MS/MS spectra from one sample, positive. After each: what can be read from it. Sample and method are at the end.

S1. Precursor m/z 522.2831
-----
  (104.1077 : 23) "C5H14NO+"
  (106.0502 : 28) "C3H8NO3+"
  (111.1069 : 17)
  (141.1340 : 17)
  (149.0639 : 19)
  (184.0723 : 100) "C5H15NO4P+"
  (229.1566 : 21) "C16H21O+"
  (330.0450 : 17)
  (335.2207 : 19) "C20H31O4+ (C4H14NO5P lost)"
  (337.2753 : 72) "C21H37O3+ (C3H8NO6P lost)"
  (387.1245 : 18)
  (504.2713 : 18) "C24H43NO8P+ (H2O lost)"
  (520.3375 : 57)
  (522.2895 : 41)
-----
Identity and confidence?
A weak lead: LPS 18:2, C24H44NO9P, [M+H]+. A better scan would help confirm this. Estimated probability 0.67. Retention 343 s.

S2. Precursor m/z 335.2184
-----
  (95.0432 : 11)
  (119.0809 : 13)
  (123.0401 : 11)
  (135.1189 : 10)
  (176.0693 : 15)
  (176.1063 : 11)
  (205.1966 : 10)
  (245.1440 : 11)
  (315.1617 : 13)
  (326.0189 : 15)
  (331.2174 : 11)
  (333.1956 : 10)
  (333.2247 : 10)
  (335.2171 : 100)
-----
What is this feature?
Tentative composition C18H32NaO4+. This ion alone may not settle the call. Retention 315 s.

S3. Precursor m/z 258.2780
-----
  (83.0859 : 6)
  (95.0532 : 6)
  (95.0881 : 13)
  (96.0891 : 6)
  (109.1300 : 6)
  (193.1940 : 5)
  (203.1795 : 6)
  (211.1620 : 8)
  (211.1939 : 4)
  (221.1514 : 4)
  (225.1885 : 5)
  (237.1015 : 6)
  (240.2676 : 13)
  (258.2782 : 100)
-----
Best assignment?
The ion is C16H36NO+. A better scan would help confirm this. Retention 334 s.

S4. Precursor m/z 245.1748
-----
  (107.0843 : 20) "C8H11+ (C5H14O4 lost)"
  (109.1009 : 17) "C8H13+ (C5H12O4 lost)"
  (125.0965 : 57) "C8H13O+ (C5H12O3 lost)"
  (135.0799 : 20)
  (138.0939 : 16)
  (147.0816 : 18) "C10H11O+ (C3H14O3 lost)"
  (167.1021 : 16)
  (167.1793 : 14) "C12H23+ (CH2O4 lost)"
  (171.1002 : 14) "C9H15O3+ (C4H10O lost)"
  (191.1429 : 21) "C13H19O+ (3 H2O lost)"
  (191.1787 : 15)
  (199.1330 : 16) "C11H19O3+ (C2H6O lost)"
  (217.1419 : 100) "C11H21O4+ (C2H4 lost)"
  (229.1476 : 20)
-----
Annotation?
Tentatively Diethyl azelate, CCOC(=O)CCCCCCCC(=O)OCC (C13H24O4, [M+H]+). Estimated probability 0.57. Retention 339 s.
Possible structures for C13H24O4 [M+H]+ (probability): Diethyl azelate, CCOC(=O)CCCCCCCC(=O)OCC: 0.57; diethyl 2-hexylpropanedioate, CCCCCCC(C(=O)OCC)C(=O)OCC: 0.03; something else: 0.40

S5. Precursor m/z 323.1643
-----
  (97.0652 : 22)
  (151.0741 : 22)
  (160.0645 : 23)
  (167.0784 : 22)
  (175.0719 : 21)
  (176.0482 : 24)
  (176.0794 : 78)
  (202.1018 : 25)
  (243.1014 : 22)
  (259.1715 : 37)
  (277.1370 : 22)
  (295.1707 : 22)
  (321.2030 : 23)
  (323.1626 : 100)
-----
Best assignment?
Losses from the precursor: CO to 295.1707. Retention 316 s.

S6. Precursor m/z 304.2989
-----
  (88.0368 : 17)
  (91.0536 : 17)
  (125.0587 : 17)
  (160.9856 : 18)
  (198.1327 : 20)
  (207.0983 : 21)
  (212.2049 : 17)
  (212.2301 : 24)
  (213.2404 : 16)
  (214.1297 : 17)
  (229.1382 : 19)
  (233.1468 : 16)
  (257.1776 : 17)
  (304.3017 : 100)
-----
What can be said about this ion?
The ion is C21H38N+. A better scan would help confirm this. Much of the strong signal is not assigned to this ion. Retention 342 s.

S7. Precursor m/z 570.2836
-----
  (88.0396 : 16) "C3H6NO2+"
  (91.0548 : 13) "C7H7+"
  (98.9831 : 15) "H4O4P+"
  (106.0506 : 45) "C3H8NO3+"
  (131.0854 : 18) "C10H11+"
  (173.0213 : 14) "C3H10O6P+"
  (185.1310 : 12) "C14H17+"
  (293.2231 : 12)
  (385.2303 : 13)
  (385.2756 : 100)
  (386.2790 : 20)
  (398.2716 : 17)
  (552.2734 : 13) "C28H43NO8P+ (H2O lost)"
  (570.2828 : 49) "C28H45NO9P+ precursor"
-----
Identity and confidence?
A weak lead: LPS 22:6, C28H44NO9P, [M+H]+. Estimated probability 0.64. Retention 338 s.

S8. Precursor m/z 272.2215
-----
  (90.0558 : 100) "C3H8NO2+ (C12H22O lost)"
  (91.0567 : 17)
  (95.0920 : 10)
  (161.1272 : 11)
  (167.1379 : 9)
  (183.1745 : 8) "C12H23O+ (C3H7NO2 lost)"
  (185.1904 : 13) "C12H25O+ (C3H5NO2 lost)"
  (214.1619 : 8)
  (219.2047 : 11)
  (230.1554 : 13)
  (237.2180 : 19)
  (255.2301 : 10)
  (267.1376 : 10)
  (272.2196 : 46) "C15H30NO3+ precursor"
-----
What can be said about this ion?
Likely formula C15H29NO3 ([M+H]+, ion C15H30NO3+). Estimated probability 0.74. Retention 344 s.
Possible structures for C15H29NO3 [M+H]+ (probability): 2-(dodecanoylamino)propanoic acid, CCCCCCCCCCCC(=O)NC(C)C(=O)O: 0.17; N-Dodecanoyl-N-methylglycine, CCCCCCCCCCCC(=O)N(C)CC(=O)O: 0.04; something else: 0.79

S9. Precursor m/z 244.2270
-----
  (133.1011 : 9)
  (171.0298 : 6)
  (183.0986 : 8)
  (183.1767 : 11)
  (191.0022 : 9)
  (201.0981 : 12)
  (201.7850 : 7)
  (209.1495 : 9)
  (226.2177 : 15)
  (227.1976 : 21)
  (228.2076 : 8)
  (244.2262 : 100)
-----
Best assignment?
Tentative composition C14H30NO2+. A better scan would help confirm this. Retention 320 s.

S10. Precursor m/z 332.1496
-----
  (105.0335 : 10) "C7H5O+"
  (148.9866 : 4)
  (149.0597 : 100) "C9H9O2+ (C9H13NO3 lost)"
  (149.1363 : 3)
  (150.0623 : 14)
  (205.1993 : 3)
  (315.1154 : 5)
-----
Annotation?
Likely formula C18H18O5 ([M+NH4]+, ion C18H22NO5+). A better scan would help confirm this. Estimated probability 0.71. Retention 326 s.
Possible structures for C18H18O5 [M+NH4]+ (probability): Diethylene glycol dibenzoate, O=C(OCCOCCOC(=O)c1ccccc1)c1ccccc1: 0.32; something else: 0.68

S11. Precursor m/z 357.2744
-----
  (85.0295 : 27) "C4H5O2+"
  (101.0709 : 40) "C4H9N2O+"
  (129.0656 : 66) "C5H9N2O2+"
  (129.1016 : 17) "C6H13N2O+"
  (130.0489 : 48) "C5H8NO3+"
  (147.0771 : 40) "C5H11N2O3+"
  (183.2102 : 14) "C13H27+ (C6H10N2O4 lost)"
  (193.1936 : 15) "C14H25+ (C5H12N2O4 lost)"
  (211.2035 : 44) "C14H27O+ (C5H10N2O3 lost)"
  (228.2338 : 19) "C14H30NO+ (C5H7NO3 lost)"
  (275.1414 : 15)
  (299.2197 : 18) "C17H31O4+ (C2H6N2 lost)"
  (341.2680 : 15)
  (357.2755 : 100) "C19H37N2O4+ precursor"
-----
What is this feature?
Tentatively Gln-C14:0, CCCCCCCCCCCCCC(=O)NC(CCC(N)=O)C(=O)O or a related isomer (C19H36N2O4, [M+H]+). Likely class: Carboxylic acids and derivatives. Estimated probability 0.64. Retention 316 s.
Possible structures for C19H36N2O4 [M+H]+ (probability): Gln-C14:0, CCCCCCCCCCCCCC(=O)NC(CCC(N)=O)C(=O)O: 0.31; 5-amino-5-oxo-4-(tetradecanoylamino)pentanoic acid, CCCCCCCCCCCCCC(=O)NC(CCC(=O)O)C(N)=O: 0.12; something else: 0.57

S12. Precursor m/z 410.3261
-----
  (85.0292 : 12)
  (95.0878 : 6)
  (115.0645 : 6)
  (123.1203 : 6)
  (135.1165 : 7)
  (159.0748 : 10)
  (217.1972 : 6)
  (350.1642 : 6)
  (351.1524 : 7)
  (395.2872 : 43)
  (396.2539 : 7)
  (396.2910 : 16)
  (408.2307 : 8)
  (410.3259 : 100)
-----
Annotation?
Tentative composition C24H44NO4+. A better scan would help confirm this. Retention 350 s.

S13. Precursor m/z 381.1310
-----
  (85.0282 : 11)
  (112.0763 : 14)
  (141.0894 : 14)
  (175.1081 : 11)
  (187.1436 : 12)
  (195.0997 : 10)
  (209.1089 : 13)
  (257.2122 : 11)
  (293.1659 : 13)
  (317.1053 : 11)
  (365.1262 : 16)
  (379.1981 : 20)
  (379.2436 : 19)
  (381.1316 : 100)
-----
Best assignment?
Tentative composition C20H22NaO6+. This ion alone may not settle the call. Retention 326 s.

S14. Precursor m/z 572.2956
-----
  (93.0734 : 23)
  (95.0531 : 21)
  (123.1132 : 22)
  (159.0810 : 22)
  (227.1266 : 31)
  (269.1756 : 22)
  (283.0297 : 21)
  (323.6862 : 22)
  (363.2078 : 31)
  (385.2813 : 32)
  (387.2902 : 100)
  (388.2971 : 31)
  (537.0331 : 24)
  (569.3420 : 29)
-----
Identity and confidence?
Tentative formulas, best first: C28H47NO9P+ (67% of fragment height). Retention 342 s.

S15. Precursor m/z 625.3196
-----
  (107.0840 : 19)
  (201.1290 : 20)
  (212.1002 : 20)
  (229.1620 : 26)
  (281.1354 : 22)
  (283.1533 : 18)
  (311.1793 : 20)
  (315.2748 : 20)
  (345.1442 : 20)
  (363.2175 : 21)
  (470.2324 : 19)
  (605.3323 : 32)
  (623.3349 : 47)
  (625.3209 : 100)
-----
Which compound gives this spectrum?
The ion is C30H50NaO12+. This ion alone may not settle the call. Retention 315 s.

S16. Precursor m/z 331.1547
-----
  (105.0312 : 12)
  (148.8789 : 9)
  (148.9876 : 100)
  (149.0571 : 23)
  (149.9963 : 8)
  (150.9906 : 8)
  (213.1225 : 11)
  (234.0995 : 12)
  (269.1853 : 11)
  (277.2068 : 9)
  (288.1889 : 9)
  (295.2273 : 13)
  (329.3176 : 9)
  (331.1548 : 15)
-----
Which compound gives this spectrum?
Tentative composition C19H23O5+. This spectrum alone may not be enough to confirm it. Much of the strong signal is not assigned to this ion. Retention 320 s.

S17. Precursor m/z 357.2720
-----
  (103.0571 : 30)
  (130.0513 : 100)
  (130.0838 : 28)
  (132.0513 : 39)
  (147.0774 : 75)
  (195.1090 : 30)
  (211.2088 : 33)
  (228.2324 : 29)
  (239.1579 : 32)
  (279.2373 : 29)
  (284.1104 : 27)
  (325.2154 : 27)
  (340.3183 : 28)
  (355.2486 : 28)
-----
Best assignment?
Losses from the precursor: C5H7NO3 to 228.2324. Retention 337 s.

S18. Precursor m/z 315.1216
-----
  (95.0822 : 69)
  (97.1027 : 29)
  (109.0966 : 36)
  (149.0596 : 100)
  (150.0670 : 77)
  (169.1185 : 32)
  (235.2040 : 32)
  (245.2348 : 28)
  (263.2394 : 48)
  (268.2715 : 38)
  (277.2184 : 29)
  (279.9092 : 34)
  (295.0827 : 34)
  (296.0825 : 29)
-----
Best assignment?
Tentative composition C18H19O5+. A better scan would help confirm this. Much of the strong signal is not assigned to this ion. Retention 329 s.

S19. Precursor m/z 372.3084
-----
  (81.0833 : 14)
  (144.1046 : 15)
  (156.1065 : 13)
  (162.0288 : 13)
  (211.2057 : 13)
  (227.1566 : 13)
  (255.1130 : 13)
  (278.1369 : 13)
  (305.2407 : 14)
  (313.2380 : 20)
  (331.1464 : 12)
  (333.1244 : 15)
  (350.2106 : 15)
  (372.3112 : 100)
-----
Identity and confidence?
Tentative composition C21H42NO4+. A better scan would help confirm this. Much of the strong signal is not assigned to this ion. Retention 337 s.

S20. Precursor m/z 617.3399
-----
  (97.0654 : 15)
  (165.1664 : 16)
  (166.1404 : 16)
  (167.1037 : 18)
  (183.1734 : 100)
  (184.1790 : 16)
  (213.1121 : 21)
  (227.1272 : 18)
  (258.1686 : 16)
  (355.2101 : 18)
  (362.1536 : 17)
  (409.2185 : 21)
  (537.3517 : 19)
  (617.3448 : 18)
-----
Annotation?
No confident match or formula. Retention 318 s.

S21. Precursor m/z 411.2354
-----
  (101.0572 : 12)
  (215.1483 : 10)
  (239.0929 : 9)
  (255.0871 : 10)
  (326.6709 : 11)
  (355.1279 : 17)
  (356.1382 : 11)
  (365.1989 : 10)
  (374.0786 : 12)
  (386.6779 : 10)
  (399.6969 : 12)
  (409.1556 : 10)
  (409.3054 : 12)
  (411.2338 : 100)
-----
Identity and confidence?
The ion is C20H36NaO7+. This ion alone may not settle the call. Retention 332 s.

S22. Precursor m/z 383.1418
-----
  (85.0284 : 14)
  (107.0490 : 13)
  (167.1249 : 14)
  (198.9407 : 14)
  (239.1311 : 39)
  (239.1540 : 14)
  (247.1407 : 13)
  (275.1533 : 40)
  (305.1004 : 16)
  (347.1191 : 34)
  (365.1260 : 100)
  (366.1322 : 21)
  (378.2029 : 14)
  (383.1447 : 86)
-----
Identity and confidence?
Losses from the precursor: 2 H2O to 347.1191. Retention 321 s.

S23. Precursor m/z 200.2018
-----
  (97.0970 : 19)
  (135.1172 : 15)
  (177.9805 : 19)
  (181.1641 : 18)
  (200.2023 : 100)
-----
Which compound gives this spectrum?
Tentative composition C12H26NO+. A better scan would help confirm this. Retention 337 s.

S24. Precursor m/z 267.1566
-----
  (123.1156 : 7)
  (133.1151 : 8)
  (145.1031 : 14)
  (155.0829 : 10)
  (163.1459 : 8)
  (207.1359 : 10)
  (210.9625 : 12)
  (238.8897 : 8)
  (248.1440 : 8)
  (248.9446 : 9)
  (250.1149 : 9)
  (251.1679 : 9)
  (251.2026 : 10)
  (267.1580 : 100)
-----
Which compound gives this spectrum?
The ion is C13H24NaO4+. This ion alone may not settle the call. Retention 338 s.

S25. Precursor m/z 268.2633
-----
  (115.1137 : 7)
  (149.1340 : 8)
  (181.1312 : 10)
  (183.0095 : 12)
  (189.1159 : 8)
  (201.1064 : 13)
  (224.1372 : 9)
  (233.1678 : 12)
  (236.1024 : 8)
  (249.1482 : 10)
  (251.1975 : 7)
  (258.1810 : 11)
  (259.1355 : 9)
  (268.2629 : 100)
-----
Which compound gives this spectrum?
Tentative composition C17H34NO+. A better scan would help confirm this. Retention 314 s.

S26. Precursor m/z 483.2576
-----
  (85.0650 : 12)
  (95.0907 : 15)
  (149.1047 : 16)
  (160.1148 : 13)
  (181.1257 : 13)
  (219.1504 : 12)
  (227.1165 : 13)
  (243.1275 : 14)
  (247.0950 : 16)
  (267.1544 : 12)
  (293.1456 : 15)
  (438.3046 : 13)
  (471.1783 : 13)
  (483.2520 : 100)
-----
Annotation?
Tentative composition C23H40NaO9+. This ion alone may not settle the call. Retention 314 s.

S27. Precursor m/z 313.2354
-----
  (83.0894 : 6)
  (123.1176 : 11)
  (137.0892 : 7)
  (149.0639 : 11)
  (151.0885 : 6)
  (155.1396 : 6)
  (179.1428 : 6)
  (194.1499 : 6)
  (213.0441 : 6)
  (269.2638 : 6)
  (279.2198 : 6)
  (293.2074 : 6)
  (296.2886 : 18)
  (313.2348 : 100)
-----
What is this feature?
Tentative composition C18H33O4+. A better scan would help confirm this. Retention 340 s.

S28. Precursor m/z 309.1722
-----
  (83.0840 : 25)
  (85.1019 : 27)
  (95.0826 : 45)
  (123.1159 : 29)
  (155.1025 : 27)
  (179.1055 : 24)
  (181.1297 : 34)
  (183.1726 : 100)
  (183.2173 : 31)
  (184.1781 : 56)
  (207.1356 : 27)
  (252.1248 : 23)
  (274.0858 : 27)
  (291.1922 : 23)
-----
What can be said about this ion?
Tentative composition C14H29O5S+. Much of the strong signal is not assigned to this ion. Retention 317 s.

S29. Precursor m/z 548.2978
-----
  (107.0872 : 7) "C8H11+"
  (144.1044 : 7)
  (148.1098 : 6)
  (189.0945 : 7)
  (231.1203 : 7) "C11H19O5+"
  (289.2554 : 7) "C20H33O+"
  (363.2904 : 100) "C23H39O3+ (C3H8NO6P lost)"
  (364.2919 : 22)
  (373.2817 : 7)
  (376.2894 : 9)
  (461.2513 : 8)
  (527.3265 : 7)
  (546.3486 : 9)
  (548.2951 : 13) "C26H47NO9P+ precursor"
-----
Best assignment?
Tentative composition C26H47NO9P+. Estimated probability 0.53. Retention 343 s.

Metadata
Species: Homo sapiens
MS platform: maXis
Run details: material: skin swab, armpit; time: Week 8; clinical group: healthy; method: reverse phase C18, positive ESI, Maxis Impact II
Project: Lululemon clothes study
MassIVE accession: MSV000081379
